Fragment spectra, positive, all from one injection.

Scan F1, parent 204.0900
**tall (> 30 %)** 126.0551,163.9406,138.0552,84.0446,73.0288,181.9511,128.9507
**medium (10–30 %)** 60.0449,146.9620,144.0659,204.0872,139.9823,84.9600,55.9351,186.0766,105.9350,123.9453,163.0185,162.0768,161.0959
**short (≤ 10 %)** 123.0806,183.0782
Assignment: By mass alone: 84.0446 C4H6NO+, 60.0449 C2H6NO+. Often a marker: 84.0446 (glutamate or glutamine fragment); isomers are possible. Retention 0.1 min.

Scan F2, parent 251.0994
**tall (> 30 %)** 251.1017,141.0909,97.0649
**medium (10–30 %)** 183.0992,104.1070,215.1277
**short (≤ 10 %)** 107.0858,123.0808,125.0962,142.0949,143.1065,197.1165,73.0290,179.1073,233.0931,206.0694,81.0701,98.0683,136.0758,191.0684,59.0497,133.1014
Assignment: Ion formula probably C10H16N2NaO4+. Another ion of the same compound would help confirm this. Retention 1.0 min.
Assigned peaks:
  m/z 59.0497 C3H7O+
  m/z 73.0290 C3H5O2+
  m/z 81.0701 C6H9+
  m/z 97.0649 C6H9O+
  m/z 104.1070 C5H14NO+
  m/z 107.0858 C8H11+
  m/z 123.0808 C8H11O+
  m/z 125.0962 C8H13O+
  m/z 133.1014 C10H13+
  m/z 136.0758 C8H10NO+
  m/z 141.0909 C8H13O2+
  m/z 143.1065 C8H15O2+
  m/z 183.0992 C8H16NaO3+ (loss of C2N2O)
  m/z 191.0684 C9H12NaO3+ (loss of CH4N2O)
  m/z 251.1017 C10H16N2NaO4+ (precursor)

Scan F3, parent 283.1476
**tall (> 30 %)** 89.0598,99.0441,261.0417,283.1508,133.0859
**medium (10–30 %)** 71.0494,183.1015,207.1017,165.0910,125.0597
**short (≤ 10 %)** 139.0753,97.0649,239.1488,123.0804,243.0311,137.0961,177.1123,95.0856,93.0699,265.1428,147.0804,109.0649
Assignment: By mass alone: 95.0856 C7H11+, 93.0699 C7H9+, 89.0598 C4H9O2+. Often a marker: 89.0598 (polyethylene glycol unit); isomers are possible. Retention 2.3 min.

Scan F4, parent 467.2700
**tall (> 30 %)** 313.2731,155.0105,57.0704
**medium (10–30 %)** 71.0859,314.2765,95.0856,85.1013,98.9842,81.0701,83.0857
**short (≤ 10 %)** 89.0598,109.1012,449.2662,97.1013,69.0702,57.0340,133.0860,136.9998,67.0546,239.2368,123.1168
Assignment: By mass alone: 109.1012 C8H13+, 97.1013 C7H13+, 95.0856 C7H11+, 89.0598 C4H9O2+, 85.1013 C6H13+, 83.0857 C6H11+, 81.0701 C6H9+, 71.0859 C5H11+, 69.0702 C5H9+, 67.0546 C5H7+, 57.0704 C4H9+, 57.0340 C3H5O+. Retention 4.3 min.

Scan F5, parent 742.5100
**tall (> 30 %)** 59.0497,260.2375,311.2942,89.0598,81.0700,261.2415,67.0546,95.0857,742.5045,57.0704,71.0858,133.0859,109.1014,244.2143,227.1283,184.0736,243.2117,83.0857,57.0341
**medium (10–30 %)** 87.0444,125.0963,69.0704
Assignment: By mass alone: 109.1014 C8H13+, 95.0857 C7H11+, 89.0598 C4H9O2+, 87.0444 C4H7O2+, 83.0857 C6H11+, 81.0700 C6H9+, 71.0858 C5H11+, 69.0704 C5H9+, 67.0546 C5H7+, 59.0497 C3H7O+, 57.0704 C4H9+, 57.0341 C3H5O+. Often a marker: 89.0598 (polyethylene glycol unit); isomers are possible. Tentative formulas, best first: C40H72NO11+ (95% of fragment height). Retention 5.5 min.

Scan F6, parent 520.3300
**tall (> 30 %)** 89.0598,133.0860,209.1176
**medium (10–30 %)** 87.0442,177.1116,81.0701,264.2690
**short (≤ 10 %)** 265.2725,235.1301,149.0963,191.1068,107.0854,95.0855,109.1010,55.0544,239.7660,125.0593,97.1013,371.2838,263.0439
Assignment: [M+NH4]+ of C22H46O12; a weak lead is undecaethylene glycol, OCCOCCOCCOCCOCCOCCOCCOCCOCCOCCOCCO or something close to it. Class: Organooxygen compounds. Retention 6.0 min.
Assigned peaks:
  m/z 55.0544 C4H7+
  m/z 81.0701 C6H9+
  m/z 87.0442 C4H7O2+
  m/z 89.0598 C4H9O2+
  m/z 95.0855 C7H11+
  m/z 97.1013 C7H13+
  m/z 107.0854 C8H11+
  m/z 109.1010 C8H13+
  m/z 125.0593 C7H9O2+
  m/z 133.0860 C6H13O3+
  m/z 149.0963 C10H13O+
  m/z 177.1116 C8H17O4+
  m/z 191.1068 C12H15O2+
  m/z 209.1176 C12H17O3+
  m/z 264.2690 C18H34N+
Structure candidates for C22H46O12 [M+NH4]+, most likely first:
  undecaethylene glycol, OCCOCCOCCOCCOCCOCCOCCOCCOCCOCCOCCO: 36%
  something else: 64%

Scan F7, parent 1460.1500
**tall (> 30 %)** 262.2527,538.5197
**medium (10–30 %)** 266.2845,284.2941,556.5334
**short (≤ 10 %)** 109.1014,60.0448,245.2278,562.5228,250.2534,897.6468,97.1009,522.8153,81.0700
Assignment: By mass alone: 109.1014 C8H13+, 97.1009 C7H13+, 81.0700 C6H9+, 60.0448 C2H6NO+. Retention 6.3 min.

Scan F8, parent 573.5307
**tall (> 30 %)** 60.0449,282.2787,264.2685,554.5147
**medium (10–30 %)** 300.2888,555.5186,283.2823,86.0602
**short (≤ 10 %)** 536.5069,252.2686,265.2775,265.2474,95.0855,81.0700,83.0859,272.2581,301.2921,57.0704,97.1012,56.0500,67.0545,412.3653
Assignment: Likely the lipid Cer 34:0;O4 (C34H69NO5, [M+H]+). What was isolated is the M+1 isotope of that ion. Retention 6.3 min.

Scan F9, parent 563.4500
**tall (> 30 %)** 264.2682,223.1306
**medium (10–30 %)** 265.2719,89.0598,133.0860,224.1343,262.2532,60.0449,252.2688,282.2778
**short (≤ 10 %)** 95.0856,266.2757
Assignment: By mass alone: 89.0598 C4H9O2+, 60.0449 C2H6NO+. Often a marker: 89.0598 (polyethylene glycol unit); isomers are possible. Retention 6.6 min.

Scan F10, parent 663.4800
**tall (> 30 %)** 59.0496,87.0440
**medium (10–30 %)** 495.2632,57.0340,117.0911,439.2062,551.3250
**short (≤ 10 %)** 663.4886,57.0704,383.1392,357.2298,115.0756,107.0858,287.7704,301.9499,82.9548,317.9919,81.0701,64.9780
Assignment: By mass alone: 107.0858 C8H11+, 87.0440 C4H7O2+, 81.0701 C6H9+, 59.0496 C3H7O+, 57.0704 C4H9+, 57.0340 C3H5O+. Tentative formulas, best first: C39H67O8+ (58% of fragment height); C37H68NaO8+ (62% of fragment height). Retention 6.8 min.

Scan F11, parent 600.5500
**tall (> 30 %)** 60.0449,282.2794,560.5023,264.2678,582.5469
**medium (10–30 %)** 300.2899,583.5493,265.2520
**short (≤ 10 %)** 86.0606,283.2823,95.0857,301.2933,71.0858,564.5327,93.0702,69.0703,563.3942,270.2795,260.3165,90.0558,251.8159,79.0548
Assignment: Ion C36H74NO5+, likely [M+H]+ of C36H73NO5; structure open. Retention 6.9 min.
Assigned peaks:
  m/z 60.0449 C2H6NO+
  m/z 69.0703 C5H9+
  m/z 71.0858 C5H11+
  m/z 79.0548 C6H7+
  m/z 86.0606 C4H8NO+
  m/z 90.0558 C3H8NO2+
  m/z 93.0702 C7H9+
  m/z 95.0857 C7H11+
  m/z 264.2678 C18H34N+
  m/z 265.2520 C18H33O+
  m/z 270.2795 C17H36NO+
  m/z 282.2794 C18H36NO+
  m/z 300.2899 C18H38NO2+
  m/z 564.5327 C36H70NO3+ (loss of 2 H2O)
  m/z 582.5469 C36H72NO4+ (loss of H2O)

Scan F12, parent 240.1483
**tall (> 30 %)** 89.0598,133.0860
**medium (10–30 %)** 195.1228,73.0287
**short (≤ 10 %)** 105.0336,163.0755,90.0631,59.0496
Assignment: By mass alone: 89.0598 C4H9O2+, 59.0496 C3H7O+. Often a marker: 89.0598 (polyethylene glycol unit); isomers are possible. Retention 8.0 min.

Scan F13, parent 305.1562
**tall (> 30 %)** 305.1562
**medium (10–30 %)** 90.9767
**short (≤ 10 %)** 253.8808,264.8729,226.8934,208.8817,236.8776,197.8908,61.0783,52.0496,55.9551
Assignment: The ion is C12H26NaO7+. Another ion of the same compound would help confirm this. Retention 8.9 min.

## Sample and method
Organism or sample type: Homo sapiens
MS platform: Q Exactive
Time: day 6
Method: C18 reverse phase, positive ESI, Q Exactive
Material: feces
Extract: ethanol-water (9:1)
